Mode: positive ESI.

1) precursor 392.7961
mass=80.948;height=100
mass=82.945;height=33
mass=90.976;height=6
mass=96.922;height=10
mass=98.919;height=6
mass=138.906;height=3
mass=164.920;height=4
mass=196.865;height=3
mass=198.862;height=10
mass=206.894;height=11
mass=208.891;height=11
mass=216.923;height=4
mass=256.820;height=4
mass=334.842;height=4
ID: Likely inorganic or metal-containing ion. Confidence 0.80. tR 40 s.

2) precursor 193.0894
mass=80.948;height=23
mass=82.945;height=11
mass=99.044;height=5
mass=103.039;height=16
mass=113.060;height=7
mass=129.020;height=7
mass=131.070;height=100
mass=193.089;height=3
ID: Likely formula C8H17O3S ([M]+, ion C8H17O3S+). Confidence 0.72. tR 42 s.
Fragment ions: 131.070: C6H11O3+ (C2H6S lost); 113.060: C6H9O2+ (C2H8OS lost); 103.039: C4H7O3+ (C4H10S lost); 99.044: C5H7O2+ (C3H10OS lost)
Chance of each structure for C8H17O3S [M]+: COC(=O)CC(O)CC[S+](C)C (in silico): 0.14; none of these: 0.86

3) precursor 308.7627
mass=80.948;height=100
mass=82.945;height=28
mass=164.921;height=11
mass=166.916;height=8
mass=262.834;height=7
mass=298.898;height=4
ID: Likely inorganic or metal-containing ion. Confidence 0.80. tR 44 s.

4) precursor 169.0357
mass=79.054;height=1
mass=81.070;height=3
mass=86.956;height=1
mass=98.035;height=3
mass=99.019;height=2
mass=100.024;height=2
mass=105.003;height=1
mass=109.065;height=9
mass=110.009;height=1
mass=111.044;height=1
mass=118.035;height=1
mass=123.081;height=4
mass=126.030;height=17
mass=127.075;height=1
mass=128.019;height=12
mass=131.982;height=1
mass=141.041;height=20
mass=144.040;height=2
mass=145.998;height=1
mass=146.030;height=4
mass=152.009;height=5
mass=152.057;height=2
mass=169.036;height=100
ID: Tentative composition C5H5N4O3+. The call may need more than this one scan. Confidence 0.76. tR 53 s.
Fragment ions: 169.036: C5H5N4O3+ (precursor); 141.041: C4H5N4O2+ (CO lost); 126.030: C4H4N3O2+ (HNCO lost); 99.019: C3H3N2O2+ (C2H2N2O lost); 98.035: C3H4N3O+ (C2HNO2 lost)
Chance of each structure for C5H4N4O3 [M+H]+: Uric acid, O=c1[nH]c(=O)c2[nH]c(O)nc2[nH]1: 0.44; 2,4-dihydro-1H-pyrazolo[4,3-d]pyrimidine-3,5,7-trione, O=c1[nH]c(=O)c2[nH][nH]c(=O)c2[nH]1: 0.12; 5-amino-3,6-dihydro-[1,3]oxazolo[4,5-d]pyrimidine-2,7-dione, Nc1nc2[nH]c(=O)oc2c(=O)[nH]1: 0.04; none of these: 0.40

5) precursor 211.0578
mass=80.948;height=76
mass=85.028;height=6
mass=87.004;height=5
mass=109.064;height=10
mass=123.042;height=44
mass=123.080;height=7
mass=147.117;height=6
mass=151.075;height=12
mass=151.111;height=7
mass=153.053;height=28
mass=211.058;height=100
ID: Low-mass fragments fit 85.028 C4H5O2+. No formula scored well. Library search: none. tR 228 s.

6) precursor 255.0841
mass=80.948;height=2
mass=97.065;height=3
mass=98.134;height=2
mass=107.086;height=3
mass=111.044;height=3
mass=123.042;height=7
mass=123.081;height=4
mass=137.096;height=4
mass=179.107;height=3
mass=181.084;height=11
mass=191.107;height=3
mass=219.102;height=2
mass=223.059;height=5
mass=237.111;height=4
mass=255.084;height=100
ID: Tentative composition C10H16NaO6+. Confidence 0.89. tR 307 s.
Fragment ions: 255.084: C10H16NaO6+ (precursor); 223.059: C9H12NaO5+ (CH4O lost); 181.084: C8H14NaO3+ (C2H2O3 lost); 137.096: C9H13O+; 111.044: C6H7O2+; 107.086: C8H11+; 97.065: C6H9O+
Chance of each structure for C10H16O6 [M+Na]+: trimethyl butane-1,2,3-tricarboxylate, COC(=O)CC(C(=O)OC)C(C)C(=O)OC: 0.13; none of these: 0.87

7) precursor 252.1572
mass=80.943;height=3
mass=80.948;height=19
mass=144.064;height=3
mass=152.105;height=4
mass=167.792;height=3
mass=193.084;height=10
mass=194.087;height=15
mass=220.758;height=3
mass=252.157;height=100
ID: Tentative composition C12H23NNaO3+. tR 472 s.

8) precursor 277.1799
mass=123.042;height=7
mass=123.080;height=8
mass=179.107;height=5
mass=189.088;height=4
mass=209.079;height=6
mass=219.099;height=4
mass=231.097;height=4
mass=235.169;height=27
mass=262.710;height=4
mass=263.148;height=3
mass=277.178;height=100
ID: Precursor loses C2H2O to 235.169. Tentative formulas, best first: C17H25O3+ 0.37. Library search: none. tR 628 s.

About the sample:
Species named by the depositors: Coral
MS platform: Q Exactive
Study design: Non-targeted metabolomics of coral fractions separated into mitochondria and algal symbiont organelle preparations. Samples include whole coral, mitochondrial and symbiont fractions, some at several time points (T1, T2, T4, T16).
Title: Coral Organelles
